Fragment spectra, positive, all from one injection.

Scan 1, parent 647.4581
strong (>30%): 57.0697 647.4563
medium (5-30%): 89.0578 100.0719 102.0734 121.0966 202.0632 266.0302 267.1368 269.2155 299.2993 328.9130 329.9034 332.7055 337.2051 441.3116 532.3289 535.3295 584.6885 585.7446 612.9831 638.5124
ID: Tentative composition C42H64O3P+. Eluted at 576 s.

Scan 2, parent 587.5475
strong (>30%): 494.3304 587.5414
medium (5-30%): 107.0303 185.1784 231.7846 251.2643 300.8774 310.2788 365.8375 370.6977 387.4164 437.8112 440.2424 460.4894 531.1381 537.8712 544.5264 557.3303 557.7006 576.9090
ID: Tentative composition C36H72N2NaO2+. Another ion of the same compound would help confirm this. Eluted at 582 s.

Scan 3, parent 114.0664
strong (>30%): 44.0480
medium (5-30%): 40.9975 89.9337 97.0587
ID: C4H8N3O+; most likely C4H7N3O as [M+H]+. No structure assigned. Eluted at 596 s.
Possible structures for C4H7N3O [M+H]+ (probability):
Creatinine, CN1CC(=O)NC1=N, p=0.41
2,4-dimethyl-1-oxidotriazol-1-ium, Cc1c[n+]([O-])n(C)n1, p=0.03
other, p=0.56
Peaks:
44.0480 = C2H6N+

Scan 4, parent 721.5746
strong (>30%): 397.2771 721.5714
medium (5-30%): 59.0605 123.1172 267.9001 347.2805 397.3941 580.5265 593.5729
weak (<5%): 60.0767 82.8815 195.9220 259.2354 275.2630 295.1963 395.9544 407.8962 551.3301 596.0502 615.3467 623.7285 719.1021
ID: By mass alone: 123.1172 C9H15+, 59.0605 C2H7N2+. No confident formula. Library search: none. Eluted at 596 s.

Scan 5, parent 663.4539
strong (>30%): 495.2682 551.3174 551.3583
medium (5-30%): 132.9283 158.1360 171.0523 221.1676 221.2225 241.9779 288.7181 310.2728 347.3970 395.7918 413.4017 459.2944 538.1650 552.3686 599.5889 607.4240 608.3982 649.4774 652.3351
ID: Tentative composition C42H64O4P+. Eluted at 604 s.

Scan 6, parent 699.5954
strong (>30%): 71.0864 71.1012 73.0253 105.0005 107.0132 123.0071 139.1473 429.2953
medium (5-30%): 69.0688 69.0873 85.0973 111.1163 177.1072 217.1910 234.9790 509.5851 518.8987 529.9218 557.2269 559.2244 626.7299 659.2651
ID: By mass alone: 139.1473 C10H19+, 111.1163 C8H15+, 71.0864 C5H11+, 69.0688 C5H9+. No confident formula. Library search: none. Eluted at 607 s.

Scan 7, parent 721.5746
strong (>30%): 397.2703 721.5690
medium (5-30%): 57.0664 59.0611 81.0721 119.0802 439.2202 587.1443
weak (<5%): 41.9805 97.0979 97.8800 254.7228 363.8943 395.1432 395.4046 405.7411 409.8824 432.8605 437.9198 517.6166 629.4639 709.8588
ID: By mass alone: 119.0802 C4H11N2O2+, 59.0611 C2H7N2+. No confident formula. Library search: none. Eluted at 611 s.

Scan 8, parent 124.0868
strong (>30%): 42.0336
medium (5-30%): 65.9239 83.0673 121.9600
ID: C6H10N3+; most likely C6H9N3 as [M+H]+. No structure assigned. Eluted at 613 s.
Possible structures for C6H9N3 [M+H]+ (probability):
benzene-1,3,5-triamine, Nc1cc(N)cc(N)c1, p=0.34
3,3'-Iminobispropanenitrile, N#CCCNCCC#N, p=0.05
benzene-1,2,4-triamine, Nc1ccc(N)c(N)c1, p=0.05
other, p=0.56
Peaks:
42.0336 = C2H4N+

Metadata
Preparation in this study: Urine frozen at -80 C; analysed by Q-TOF LC-MS/MS in positive mode; pooled group samples injected at two volumes.
Method: Q-TOF LC-MS/MS positive mode
Run type: pooled QC
Dataset: Metabolomics Workbench ST000329 - GNPS - Minimal change disease and focal segmental sclerosis in urine
